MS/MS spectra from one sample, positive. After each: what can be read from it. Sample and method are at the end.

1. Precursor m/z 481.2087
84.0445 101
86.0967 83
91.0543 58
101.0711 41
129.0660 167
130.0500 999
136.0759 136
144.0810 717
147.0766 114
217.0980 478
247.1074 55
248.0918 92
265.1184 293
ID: Fragments with one fitting formula: 147.0766 C5H11N2O3+, 144.0810 C10H10N+, 136.0759 C8H10NO+, 130.0500 C5H8NO3+, 129.0660 C5H9N2O2+, 91.0543 C7H7+, 86.0967 C5H12N+, 84.0445 C4H6NO+. Formula candidates: C25H29N4O6+, score 0.14. It comes off at 1.8 min.

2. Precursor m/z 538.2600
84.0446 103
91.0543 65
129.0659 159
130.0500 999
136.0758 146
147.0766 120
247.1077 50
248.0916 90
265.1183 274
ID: Fragments with one fitting formula: 147.0766 C5H11N2O3+, 136.0758 C8H10NO+, 130.0500 C5H8NO3+, 129.0659 C5H9N2O2+, 91.0543 C7H7+, 84.0446 C4H6NO+. It comes off at 1.8 min.

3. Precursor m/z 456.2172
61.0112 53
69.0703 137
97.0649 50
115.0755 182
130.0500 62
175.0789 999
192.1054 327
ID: Fragments with one fitting formula: 130.0500 C5H8NO3+, 115.0755 C6H11O2+, 69.0703 C5H9+. Formula candidates: C21H34N3O6S+, score 0.40. It comes off at 1.8 min.

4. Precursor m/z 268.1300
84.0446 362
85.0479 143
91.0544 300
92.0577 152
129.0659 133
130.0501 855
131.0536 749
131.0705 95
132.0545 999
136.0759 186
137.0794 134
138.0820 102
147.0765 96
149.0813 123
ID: Fragments with one fitting formula: 147.0765 C5H11N2O3+, 136.0759 C8H10NO+, 131.0705 C6H11O3+, 130.0501 C5H8NO3+, 129.0659 C5H9N2O2+, 91.0544 C7H7+, 84.0446 C4H6NO+. Possible markers: 136.0759 (tyrosine immonium), 91.0544 (benzyl or tropylium), 84.0446 (glutamate or glutamine fragment). It comes off at 1.8 min.

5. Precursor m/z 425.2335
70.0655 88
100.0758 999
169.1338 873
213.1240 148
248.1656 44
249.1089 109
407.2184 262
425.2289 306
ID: Fragments with one fitting formula: 169.1338 C9H17N2O+, 100.0758 C5H10NO+, 70.0655 C4H8N+. It comes off at 1.8 min.

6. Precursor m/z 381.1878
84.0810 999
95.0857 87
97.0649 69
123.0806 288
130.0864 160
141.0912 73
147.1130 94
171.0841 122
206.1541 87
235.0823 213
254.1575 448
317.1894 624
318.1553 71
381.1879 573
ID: Fragments with one fitting formula: 147.1130 C6H15N2O2+, 141.0912 C8H13O2+, 130.0864 C6H12NO2+, 123.0806 C8H11O+, 97.0649 C6H9O+, 95.0857 C7H11+, 84.0810 C5H10N+. Possible markers: 84.0810 (lysine or pipecolate immonium). Formula candidates: C16H33N2O4S2+, score 0.33. It comes off at 1.8 min.

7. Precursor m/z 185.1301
86.0966 703 C5H12N+ (loss of C4H5NO2)
93.0700 110 C7H9+ (loss of C2H8N2O2)
107.0857 161 C8H11+ (loss of CH6N2O2)
109.0649 211 C7H9O+ (loss of C2H8N2O)
112.1122 143 C7H14N+ (loss of C2H3NO2)
114.0915 169 C6H12NO+ (loss of C3H5NO)
121.1013 128
125.0599 123 C7H9O2+ (loss of C2H8N2)
125.1074 247 C7H13N2+ (loss of C2H4O2)
126.0915 999 C7H12NO+ (loss of C2H5NO)
140.1071 415 C8H14NO+ (loss of CH3NO)
143.1181 129 C7H15N2O+ (loss of C2H2O)
167.0706 110
185.1288 565 C9H17N2O2+ precursor
ID: C9H17N2O2+; most likely C9H16N2O2 as [M+H]+. No structure assigned. Confidence 0.86. It comes off at 1.8 min.

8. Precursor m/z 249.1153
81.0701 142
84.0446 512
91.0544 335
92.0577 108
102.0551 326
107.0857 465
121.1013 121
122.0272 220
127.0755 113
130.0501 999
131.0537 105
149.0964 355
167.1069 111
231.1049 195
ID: Neutral losses: H2O to 231.1049. Fragments with one fitting formula: 127.0755 C7H11O2+, 121.1013 C9H13+, 107.0857 C8H11+, 91.0544 C7H7+, 81.0701 C6H9+. Possible markers: 91.0544 (benzyl or tropylium). It comes off at 1.8 min.

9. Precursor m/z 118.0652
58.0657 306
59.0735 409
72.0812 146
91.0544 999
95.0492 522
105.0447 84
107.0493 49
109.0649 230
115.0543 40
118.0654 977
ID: Composition C8H8N+; not identified further. It comes off at 1.8 min.

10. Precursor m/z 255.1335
81.0702 182 C6H9+ (loss of C6H10N2O4)
84.0810 598 C5H10N+ (loss of C7H9NO4)
105.0337 653 C7H5O+ (loss of C5H14N2O3)
109.0650 402 C7H9O+ (loss of C5H10N2O3)
129.0658 142 C5H9N2O2+ (loss of C7H10O2)
130.0500 318 C5H8NO3+ (loss of C7H11NO)
166.0324 236
166.0865 261 C9H12NO2+ (loss of C3H7NO2)
177.0549 156 C10H9O3+ (loss of C2H10N2O)
191.1190 152 C11H15N2O+ (loss of CH2O2 + H2O)
209.0966 999
209.1281 419 C11H17N2O2+ (loss of CH2O2)
238.1077 398 C12H16NO4+ (loss of NH3)
255.1341 568 C12H19N2O4+ precursor
ID: Composition C12H19N2O4+; not identified further. Likely class: Carboxylic acids and derivatives. Confidence 0.93. It comes off at 1.8 min.

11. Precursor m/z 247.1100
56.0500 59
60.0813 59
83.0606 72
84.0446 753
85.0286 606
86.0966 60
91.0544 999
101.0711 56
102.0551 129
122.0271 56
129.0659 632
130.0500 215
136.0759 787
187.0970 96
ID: Formula candidates: C10H19N2O3S+, score 0.59. The first would be C10H18N2O3S as [M+H]+. If C10H19N2O3S+: main product ions: 136.0759 C8H10NO+, 130.0500 C5H8NO3+, 129.0659 C5H9N2O2+, 122.0271 C3H8NO2S+, 102.0551 C4H8NO2+, 101.0711 C4H9N2O+, 91.0544 C7H7+, 86.0966 C5H12N+, 85.0286 C4H5O2+, 84.0446 C4H6NO+, 83.0606 C4H7N2+, 60.0813 C3H10N+, 56.0500 C3H6N+. It comes off at 1.9 min.

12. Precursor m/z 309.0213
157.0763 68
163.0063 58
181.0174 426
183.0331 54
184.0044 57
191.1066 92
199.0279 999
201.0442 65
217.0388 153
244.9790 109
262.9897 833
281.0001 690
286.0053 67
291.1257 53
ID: Likely calcium adduct ion: CaC11H13N2O4S+. Confidence 0.67. It comes off at 1.9 min.

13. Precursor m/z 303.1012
84.0446 190 C4H6NO+
85.0286 289 C4H5O2+
88.0395 137 C3H6NO2+
95.0856 109 C7H11+
130.0500 265 C5H8NO3+ (loss of C7H11NO2S)
141.0911 98 C8H13O2+ (loss of C4H6N2O3S)
143.1180 97 C7H15N2O+ (loss of C5H4O4S)
172.0429 999 C7H10NO2S+ (loss of C5H9NO3)
197.0744 341 C9H13N2OS+ (loss of C3H6O4)
198.0585 163 C9H12NO2S+ (loss of C3H7NO3)
215.0853 476 C9H15N2O2S+ (loss of C3H4O3)
244.0640 143 C10H14NO4S+ (loss of C2H5NO)
257.0956 268 C11H17N2O3S+ (loss of CH2O2)
261.0904 365 C10H17N2O4S+ (loss of C2H2O)
ID: C12H19N2O5S+; most likely C12H18N2O5S as [M+H]+. No structure assigned. Likely class: Carboxylic acids and derivatives. Confidence 0.88. It comes off at 1.9 min.

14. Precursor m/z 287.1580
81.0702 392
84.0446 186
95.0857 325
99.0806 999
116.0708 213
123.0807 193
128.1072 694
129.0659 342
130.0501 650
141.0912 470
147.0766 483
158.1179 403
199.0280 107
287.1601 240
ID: Fragments with one fitting formula: 158.1179 C8H16NO2+, 147.0766 C5H11N2O3+, 128.1072 C7H14NO+, 116.0708 C5H10NO2+, 99.0806 C6H11O+, 95.0857 C7H11+, 84.0446 C4H6NO+, 81.0702 C6H9+. Possible markers: 84.0446 (glutamate or glutamine fragment). It comes off at 1.9 min.

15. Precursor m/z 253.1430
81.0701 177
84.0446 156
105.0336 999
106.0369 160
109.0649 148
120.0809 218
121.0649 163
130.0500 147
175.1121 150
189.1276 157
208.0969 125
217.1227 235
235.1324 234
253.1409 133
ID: Neutral losses: H2O to 235.1324, 2 H2O to 217.1227, CH2O2 + H2O to 189.1276. Fragments with one fitting formula: 121.0649 C8H9O+, 120.0809 C8H10N+, 109.0649 C7H9O+, 81.0701 C6H9+. Possible markers: 120.0809 (phenylalanine immonium). It comes off at 1.9 min.

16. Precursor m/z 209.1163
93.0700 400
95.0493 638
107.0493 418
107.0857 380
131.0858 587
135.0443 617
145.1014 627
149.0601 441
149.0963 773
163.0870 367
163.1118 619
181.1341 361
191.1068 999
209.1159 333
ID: Neutral losses: H2O to 191.1068, CH2O2 to 163.1118, C2H4O2 to 149.0963, CH2O2 + H2O to 145.1014. Fragments with one fitting formula: 149.0963 C10H13O+, 145.1014 C11H13+, 131.0858 C10H11+, 107.0857 C8H11+, 107.0493 C7H7O+, 95.0493 C6H7O+, 93.0700 C7H9+. It comes off at 1.9 min.

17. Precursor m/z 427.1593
150.0777 999 C6H8N5+
251.1255 127 C10H15N6O2+ (loss of C6H8O6)
295.1146 226
ID: Tentatively CC(O)C(NC(=O)N(C)c1ncnc2c1ncn2C1OC(CO)C(O)C1O)C(=O)O (C16H22N6O8, [M+H]+). Likely class: Purine nucleosides. Confidence 0.51. It comes off at 1.9 min.
Chance of each structure for C16H22N6O8 [M+H]+: 0.51 CC(O)C(NC(=O)N(C)c1ncnc2c1ncn2C1OC(CO)C(O)C1O)C(=O)O; 0.03 CN(C(=O)NC1OCC(O)C1O)c1ncnc2c1ncn2C1OC(CO)C(O)C1O; 0.46 something else

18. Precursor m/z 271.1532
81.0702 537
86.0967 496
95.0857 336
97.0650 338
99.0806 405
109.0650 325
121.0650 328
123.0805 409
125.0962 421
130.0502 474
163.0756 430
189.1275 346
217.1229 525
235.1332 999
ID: Neutral losses: 2 H2O to 235.1332, C6H10O4 to 125.0962. Fragments with one fitting formula: 125.0962 C8H13O+, 123.0805 C8H11O+, 121.0650 C8H9O+, 109.0650 C7H9O+, 99.0806 C6H11O+, 97.0650 C6H9O+, 95.0857 C7H11+, 86.0967 C5H12N+, 81.0702 C6H9+. Possible markers: 86.0967 (leucine or isoleucine immonium). It comes off at 1.9 min.

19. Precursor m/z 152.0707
69.0339 167 C4H5O+ (loss of C4H5NO)
79.0546 218 C6H7+ (loss of C2H3NO2)
81.0701 310 C6H9+ (loss of C2HNO2)
91.0543 126 C7H7+ (loss of CH3NO2)
93.0700 493 C7H9+ (loss of CHNO2)
105.0701 196
107.0493 260 C7H7O+ (loss of CH3NO)
107.0857 284
109.0649 216 C7H9O+ (loss of HNCO)
109.1013 158
110.0602 543 C6H8NO+ (loss of C2H2O)
123.0806 211
134.0602 200 C8H8NO+ (loss of H2O)
152.0708 999 C8H10NO2+ precursor
ID: Tentatively 1,2,3,6-Tetrahydrophthalimide, O=C1NC(=O)C2CC=CCC12 (C8H9NO2, [M+H]+). Confidence 0.53. It comes off at 1.9 min.
Chance of each structure for C8H9NO2 [M+H]+: 0.53 1,2,3,6-Tetrahydrophthalimide, O=C1NC(=O)C2CC=CCC12; 0.47 something else

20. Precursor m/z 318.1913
60.0813 236 C3H10N+
83.0858 181 C6H11+
85.0286 729 C4H5O2+
111.0806 170 C7H11O+
129.0912 53 C7H13O2+ (loss of C8H15NO4)
139.0754 152 C8H11O2+ (loss of C7H17NO4)
144.1021 63 C7H14NO2+ (loss of C8H14O4)
157.0862 412 C8H13O3+ (loss of C7H15NO3)
175.0967 637 C8H15O4+ (loss of C7H13NO2)
241.1077 38 C12H17O5+ (loss of C3H11NO)
259.1177 218 C12H19O6+ (loss of C3H9N)
318.1912 999 C15H28NO6+ precursor
ID: Tentatively the lipid CAR 8:1;O2 (C15H27NO6, [M+H]+). Confidence 0.53. It comes off at 1.9 min.

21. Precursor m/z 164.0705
76.0219 72
91.0544 150 C7H7+ (loss of C2H3NO2)
105.0701 54 C8H9+ (loss of CHNO2)
107.0493 63 C7H7O+ (loss of C2H3NO)
117.0700 52
119.0857 119
122.0271 166
122.0602 59 C7H8NO+ (loss of C2H2O)
132.0445 84 C8H6NO+ (loss of CH4O)
135.0442 57 C8H7O2+ (loss of CH3N)
135.0805 64
137.0963 57
146.0598 59 C9H8NO+ (loss of H2O)
164.0708 999 C9H10NO2+ precursor
ID: Best ion formula, uncertain: C9H10NO2+. Confidence 0.71. It comes off at 1.9 min.

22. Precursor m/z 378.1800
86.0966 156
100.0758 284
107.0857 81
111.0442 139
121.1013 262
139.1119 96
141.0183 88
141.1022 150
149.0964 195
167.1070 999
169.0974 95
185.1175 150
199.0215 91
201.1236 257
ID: Fragments with one fitting formula: 169.0974 C8H13N2O2+, 149.0964 C10H13O+, 139.1119 C9H15O+, 121.1013 C9H13+, 111.0442 C6H7O2+, 107.0857 C8H11+, 100.0758 C5H10NO+, 86.0966 C5H12N+. Possible markers: 86.0966 (leucine or isoleucine immonium). It comes off at 2.0 min.

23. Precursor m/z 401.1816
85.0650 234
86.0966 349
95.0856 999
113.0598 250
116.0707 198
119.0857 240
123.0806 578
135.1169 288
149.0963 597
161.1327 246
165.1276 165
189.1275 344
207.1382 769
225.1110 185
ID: Fragments with one fitting formula: 165.1276 C11H17O+, 161.1327 C12H17+, 149.0963 C10H13O+, 135.1169 C10H15+, 123.0806 C8H11O+, 119.0857 C9H11+, 116.0707 C5H10NO2+, 113.0598 C6H9O2+, 95.0856 C7H11+, 86.0966 C5H12N+, 85.0650 C5H9O+. Possible markers: 86.0966 (leucine or isoleucine immonium). Formula candidates: C20H25N4O5+, score 0.27. It comes off at 2.0 min.

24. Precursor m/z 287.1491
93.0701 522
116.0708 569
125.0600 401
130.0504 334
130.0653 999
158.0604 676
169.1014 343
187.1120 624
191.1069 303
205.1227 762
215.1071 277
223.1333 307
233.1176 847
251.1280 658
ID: Neutral losses: 2 H2O to 251.1280, 3 H2O to 233.1176, CH2O2 + H2O to 223.1333. Fragments with one fitting formula: 130.0653 C9H8N+, 125.0600 C7H9O2+, 116.0708 C5H10NO2+, 93.0701 C7H9+. Possible markers: 130.0653 (indole methylene). It comes off at 2.0 min.

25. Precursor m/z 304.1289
84.0446 55 C4H6NO+
129.0660 132 C5H9N2O2+ (loss of C10H9NO2)
130.0508 182 C5H8NO3+ from *C(CCC(N)=O)C(=O)O
130.0652 999 C9H8N+ indolylmethyl (quinolinium)
147.0766 182 C5H11N2O3+ from *NC(CCC(N)=O)C(=O)O
158.0603 115 C10H8NO+ from *C(=O)Cc1c[nH]c2ccccc12
175.0866 54 C10H11N2O+ from *NC(=O)Cc1c[nH]c2ccccc12
241.0974 43 C14H13N2O2+ (loss of CH5NO2)
ID: Likely indol-3-ylacetylglutamine, NC(=O)CCC(NC(=O)Cc1c[nH]c2ccccc12)C(=O)O (C15H17N3O4, [M+H]+). Likely class: Carboxylic acids and derivatives. Confidence 0.72. It comes off at 2.0 min.
Chance of each structure for C15H17N3O4 [M+H]+: 0.72 indol-3-ylacetylglutamine, NC(=O)CCC(NC(=O)Cc1c[nH]c2ccccc12)C(=O)O; 0.28 something else

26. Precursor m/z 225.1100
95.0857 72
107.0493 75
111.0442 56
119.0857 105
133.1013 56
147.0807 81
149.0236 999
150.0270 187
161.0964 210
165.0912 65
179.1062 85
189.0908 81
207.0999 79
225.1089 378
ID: Composition C10H18NaO4+; not identified further. Another ion of the same compound would help confirm this. Much of the strong signal is not assigned to this ion. It comes off at 2.0 min.

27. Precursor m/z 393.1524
204.0882 83 C9H10N5O+ (loss of C7H11NO5)
216.0884 999 C10H10N5O+ (loss of C6H11NO5)
217.0927 46
230.1039 87 C11H12N5O+ (loss of C5H9NO5)
240.0883 309 C12H10N5O+ (loss of C4H11NO5)
246.0988 66
268.0829 62
272.1143 54
300.1089 869 C14H14N5O3+ (loss of C2H7NO3)
301.1115 49
333.1302 41 C14H17N6O4+ (loss of C2H4O2)
361.1262 64 C15H17N6O5+ (loss of CH4O)
375.1415 51 C16H19N6O5+ (loss of H2O)
393.1526 282 C16H21N6O6+ precursor
ID: Tentatively COC(=O)NC(C(=O)OC)C(O)Cc1c(C)nc2n(C)c3nc[nH]c3c(=O)n12 (C16H20N6O6, [M+H]+). Likely class: Carboxylic acids and derivatives. Confidence 0.67. It comes off at 2.0 min.
Chance of each structure for C16H20N6O6 [M+H]+: 0.67 COC(=O)NC(C(=O)OC)C(O)Cc1c(C)nc2n(C)c3nc[nH]c3c(=O)n12; 0.03 COC(=O)NC(CC(O)c1c(C)nc2n(C)c3nc[nH]c3c(=O)n12)C(=O)OC (in silico); 0.30 something else

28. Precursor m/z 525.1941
85.0285 46 C4H5O2+
120.0116 56
130.0502 59 C5H8NO3+
147.0804 49 C10H11O+
204.0880 87 C9H10N5O+
216.0884 999 C10H10N5O+
230.1037 85
240.0880 233
268.0827 67
300.1088 947
301.1119 50
361.1256 158
375.1418 98
393.1523 594 C16H21N6O6+ (loss of C5H8O4)
ID: Tentatively COC(=O)NC(C(=O)OC)C(O)Cc1c(C)nc2n(C)c3c(ncn3C3OC(CO)C(O)C3O)c(=O)n12 (C21H28N6O10, [M+H]+). Likely class: Purine nucleosides. Confidence 0.58. It comes off at 2.0 min.
Chance of each structure for C21H28N6O10 [M+H]+: 0.58 COC(=O)NC(C(=O)OC)C(O)Cc1c(C)nc2n(C)c3c(ncn3C3OC(CO)C(O)C3O)c(=O)n12; 0.42 something else

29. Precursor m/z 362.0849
85.0286 121 C4H5O2+
107.0857 41 C8H11+
119.0858 41 C9H11+
149.0963 49 C10H13O+
167.1068 62 C10H15O2+ (loss of C5H2NNaO6)
186.0528 999 C9H9NNaO2+ (loss of C6H8O6)
199.0216 47 C6H8NaO6+ (loss of C9H9NO2)
ID: C15H17NNaO8+; most likely C15H17NO8 as [M+Na]+. No structure assigned. Likely class: Organooxygen compounds. Confidence 0.82. It comes off at 2.0 min.

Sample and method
Organism or sample type: Homo sapiens
MS platform: Q Exactive
Preparation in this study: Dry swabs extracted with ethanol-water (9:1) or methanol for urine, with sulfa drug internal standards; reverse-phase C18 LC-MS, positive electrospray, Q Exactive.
Run details: method: C18 positive ESI, Q Exactive; material: urine; clinical group: healthy; extract: methanol
Title: Amerindians UrbanizationGradient
